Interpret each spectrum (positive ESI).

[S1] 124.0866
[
	42.0331=100 "C2H4N+ loss of C4H6N2"
	40.0298=75
	108.0799=72
	92.9035=6
	108.1335=5
	40.0636=2
]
C6H10N3+; most likely C6H9N3 as [M+H]+. No structure assigned. Estimated probability 0.70. Eluted at 1068 s.
Candidates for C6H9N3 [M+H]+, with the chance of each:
benzene-1,3,5-triamine, Nc1cc(N)cc(N)c1 41%
benzene-1,2,4-triamine, Nc1ccc(N)c(N)c1 4%
none of these 55%

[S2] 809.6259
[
	809.6249=100 "precursor"
	235.1313=20 "C12H20NaO3+"
	553.3874=17 "C33H54NaO5+"
	597.4850=12
	109.1002=9 "C8H13+"
	102.0730=7
	69.0694=7 "C5H9+"
	109.0625=7 "C5H10NaO+"
	97.1003=7 "C7H13+"
	121.1009=7 "C9H13+"
	505.3860=5
	131.0837=4
	55.0536=4 "C4H7+"
	529.3848=4 "C31H54NaO5+"
	107.0842=3
	159.1161=2 "C12H15+"
	575.4946=2
	804.4994=2
]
Tentatively BBGL-I, CCCCCCCCCCCCCCCC(=O)OCC1OC(OC2CCC3(C)C(=CCC4C3CCC3(C)C(C(C)CCCC(C)C)CCC43)C2)C(O)C(O)C1O or a related isomer (C49H86O7, [M+Na]+). Estimated probability 0.55. Eluted at 1070 s.
Candidates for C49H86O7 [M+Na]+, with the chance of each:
BBGL-I, CCCCCCCCCCCCCCCC(=O)OCC1OC(OC2CCC3(C)C(=CCC4C3CCC3(C)C(C(C)CCCC(C)C)CCC43)C2)C(O)C(O)C1O 38%
none of these 62%

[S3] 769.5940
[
	769.5974=100 "precursor"
	597.4837=30 "C37H66NaO4+ loss of C9H16O3"
	513.3582=25
	489.3538=20 "C28H50NaO5+"
	195.0989=19 "C9H16NaO3+"
	575.5067=15
	93.0674=15
	467.3729=11 "C28H51O5+"
	81.0694=10 "C6H9+"
	109.1007=6 "C8H13+"
	195.1474=6
	491.3701=4
	191.0280=4
	492.3741=3
	767.8425=3
	515.9445=2
	597.6491=2
	462.4260=2
]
Ion formula probably C46H82NaO7+. Eluted at 1071 s.

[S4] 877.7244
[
	877.7238=100 "precursor"
	597.4846=10
	575.4983=9 "C35H68NaO4+"
	621.4841=8 "C39H66NaO4+"
	599.4989=5 "C37H68NaO4+"
	623.5011=4
	113.0947=3
	83.0859=3 "C6H11+"
	95.0848=3 "C7H11+"
	597.5200=2 "C38H70NaO3+"
	624.5016=2
	119.0869=2
	810.6271=2
	874.7407=2
	735.5343=2
	577.5114=1
	619.3308=1
	121.0991=1
]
Ion formula probably C55H98NaO6+. Eluted at 1074 s.

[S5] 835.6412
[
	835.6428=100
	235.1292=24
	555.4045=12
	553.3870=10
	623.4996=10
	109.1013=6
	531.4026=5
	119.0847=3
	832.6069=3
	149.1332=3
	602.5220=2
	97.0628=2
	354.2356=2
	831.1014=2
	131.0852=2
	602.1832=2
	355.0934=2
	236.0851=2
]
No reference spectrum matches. No confident formula. Low-mass fragments fit 131.0852 C10H11+, 119.0847 C9H11+, 109.1013 C8H13+. Eluted at 1079 s.

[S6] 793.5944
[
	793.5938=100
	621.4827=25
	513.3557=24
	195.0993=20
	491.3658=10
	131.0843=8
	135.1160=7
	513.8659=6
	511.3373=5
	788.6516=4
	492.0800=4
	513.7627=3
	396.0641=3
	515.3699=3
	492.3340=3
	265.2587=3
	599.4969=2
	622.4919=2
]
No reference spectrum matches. No confident formula. Low-mass fragments fit 135.1160 C10H15+. Eluted at 1079 s.

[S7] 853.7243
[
	853.7241=100 "precursor"
	597.4852=15 "C37H66NaO4+"
	575.5054=11 "C37H67O4+"
	573.4836=8 "C35H66NaO4+"
	551.5024=5
	81.0666=5
	69.0687=4
	598.4842=3
	552.5084=3
	785.6283=3
	57.0691=3 "C4H9+"
	523.4713=3
	577.5182=2
	239.2331=2
	221.2266=2 "C16H29+"
	848.7381=1
	595.5286=1
	577.6602=1
]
Ion formula probably C53H98NaO6+. Eluted at 1082 s.

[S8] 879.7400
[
	879.7404=100 "precursor"
	599.5001=16
	623.5001=12 "C39H68NaO4+"
	93.0685=6
	577.5246=5
	263.2352=5 "C16H32NaO+"
	62.0590=5
	163.1464=4
	603.5268=3
	597.4850=3
	139.1494=3
	601.5137=3 "C37H70NaO4+"
	575.5070=2
	874.2885=2
	625.5150=2 "C39H70NaO4+"
	602.2070=2
	366.3764=2
	499.4895=1
]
Ion formula probably C55H100NaO6+. Eluted at 1083 s.

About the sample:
Organism: Aspergillus section Flavi
Acquired on: Agilent Quadrupole Time-of-Flight LC/MS
Medium: Czapek yeast agar (CYA)
Extract: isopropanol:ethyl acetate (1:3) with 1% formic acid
Material: agar culture plugs
Time: 7 days
Project: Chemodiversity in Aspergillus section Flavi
